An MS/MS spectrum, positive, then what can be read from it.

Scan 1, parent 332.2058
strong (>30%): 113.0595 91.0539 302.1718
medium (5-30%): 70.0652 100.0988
Ion formula probably C16H30NO6+. A better scan would help confirm this. RT = 295 s.
Peak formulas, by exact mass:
  m/z 70.0652 C4H8N+
  m/z 91.0539 C7H7+
  m/z 113.0595 C6H9O2+
Chance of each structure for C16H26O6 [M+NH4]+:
  C=C(C)C(=O)OCCOC(COC(=O)C(=C)C)OCCCC (5%)
  C=C(C)C(=O)OCCOCC(OCCCC)OC(=O)C(=C)C (4%)
  C=C(C)C(=O)OCCOC(=O)CCCCCOC(=O)C(C)C (3%)
  none of these (88%)

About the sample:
Organism: Mus musculus
Mass spectrometer: Q Exactive
Method: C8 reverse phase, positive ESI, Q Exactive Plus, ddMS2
Material: stomach tissue
Study: Mice GIMap Stomach Positive
Repository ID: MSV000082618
